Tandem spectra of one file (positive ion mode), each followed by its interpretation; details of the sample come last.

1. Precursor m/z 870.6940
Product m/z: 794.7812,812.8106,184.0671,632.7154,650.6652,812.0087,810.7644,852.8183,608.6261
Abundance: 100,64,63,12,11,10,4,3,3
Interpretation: Ion formula probably C50H97NO8P+. Much of the strong signal is not assigned to this ion. tR 1469 s.

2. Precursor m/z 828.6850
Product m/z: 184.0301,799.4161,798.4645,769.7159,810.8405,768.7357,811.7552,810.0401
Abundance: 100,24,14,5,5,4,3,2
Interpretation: The ion is C48H95NO7P+. This scan alone may not settle the call. tR 1455 s.

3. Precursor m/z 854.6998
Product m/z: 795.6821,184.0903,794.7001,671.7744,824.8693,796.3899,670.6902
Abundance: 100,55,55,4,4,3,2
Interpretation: Ion formula probably C50H97NO7P+. This scan alone may not settle the call. tR 1454 s.

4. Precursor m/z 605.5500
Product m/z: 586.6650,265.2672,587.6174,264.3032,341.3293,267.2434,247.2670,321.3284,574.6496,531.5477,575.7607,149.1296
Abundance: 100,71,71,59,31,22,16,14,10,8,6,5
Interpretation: Ion formula probably C39H73O4+. This scan alone may not settle the call. tR 1463 s.

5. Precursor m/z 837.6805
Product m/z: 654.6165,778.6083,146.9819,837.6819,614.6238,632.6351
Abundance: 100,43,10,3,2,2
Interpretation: Probably SM 42:1;O2, C47H95N2O6P, as [M+Na]+. (p = 0.83). tR 1460 s.
Annotated peaks: 837.6819 precursor; 778.6083 C44H86NNaO6P+ loss of C3H9N; 146.9819 C2H5NaO4P+

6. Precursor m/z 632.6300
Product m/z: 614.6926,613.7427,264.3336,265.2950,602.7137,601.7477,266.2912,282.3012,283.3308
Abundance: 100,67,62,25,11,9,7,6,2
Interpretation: Reads as inorganic or metal-containing ion. This scan alone may not settle the call. (p = 0.78). tR 1471 s.

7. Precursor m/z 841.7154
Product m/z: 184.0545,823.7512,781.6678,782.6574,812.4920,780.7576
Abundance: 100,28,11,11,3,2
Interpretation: Ion formula probably C49H98N2O6P+. This scan alone may not settle the call. Much of the strong signal is not assigned to this ion. tR 1454 s.

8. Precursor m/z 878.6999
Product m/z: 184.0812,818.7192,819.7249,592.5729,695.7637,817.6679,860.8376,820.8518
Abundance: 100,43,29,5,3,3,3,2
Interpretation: Ion formula probably C52H97NO7P+. This scan alone may not settle the call. tR 1448 s.

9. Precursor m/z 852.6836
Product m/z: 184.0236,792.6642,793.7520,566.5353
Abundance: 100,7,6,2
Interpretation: Ion formula probably C50H95NO7P+. tR 1448 s.

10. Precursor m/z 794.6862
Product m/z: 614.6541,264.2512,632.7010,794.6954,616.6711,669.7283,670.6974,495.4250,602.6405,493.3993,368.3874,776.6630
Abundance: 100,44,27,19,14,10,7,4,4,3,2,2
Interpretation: The ion is C48H92NO7+. This scan alone may not settle the call. tR 1479 s.

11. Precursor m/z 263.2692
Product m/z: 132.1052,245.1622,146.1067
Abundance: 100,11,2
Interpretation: Ion formula probably C14H35N2O2+. This scan alone may not settle the call. tR 1481 s.

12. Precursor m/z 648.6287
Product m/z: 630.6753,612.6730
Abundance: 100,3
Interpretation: The ion is C42H82NO3+. This scan alone may not settle the call. Much of the strong signal is not assigned to this ion. tR 1471 s.

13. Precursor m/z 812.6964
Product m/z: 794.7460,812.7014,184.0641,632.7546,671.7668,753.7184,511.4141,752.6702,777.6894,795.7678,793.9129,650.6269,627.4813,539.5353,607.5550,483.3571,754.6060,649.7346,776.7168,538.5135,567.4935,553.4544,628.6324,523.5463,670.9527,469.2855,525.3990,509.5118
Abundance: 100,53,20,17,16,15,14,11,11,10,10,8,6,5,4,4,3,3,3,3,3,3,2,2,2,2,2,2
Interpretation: Ion formula probably C48H94NO8+. This scan alone may not settle the call. Much of the strong signal is not assigned to this ion. tR 1480 s.

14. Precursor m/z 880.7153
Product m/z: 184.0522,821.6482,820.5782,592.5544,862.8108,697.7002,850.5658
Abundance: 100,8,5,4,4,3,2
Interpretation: Probably PC O-44:4, C52H98NO7P, as [M+H]+. This scan alone may not settle the call. (p = 0.77). tR 1461 s.

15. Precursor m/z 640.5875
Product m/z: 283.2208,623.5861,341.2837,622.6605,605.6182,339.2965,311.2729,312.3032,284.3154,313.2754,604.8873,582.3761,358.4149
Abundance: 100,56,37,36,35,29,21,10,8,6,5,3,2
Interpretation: The ion is C39H78NO5+. tR 1464 s.

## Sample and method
Acquired on: LTQ Velos ETD
Sample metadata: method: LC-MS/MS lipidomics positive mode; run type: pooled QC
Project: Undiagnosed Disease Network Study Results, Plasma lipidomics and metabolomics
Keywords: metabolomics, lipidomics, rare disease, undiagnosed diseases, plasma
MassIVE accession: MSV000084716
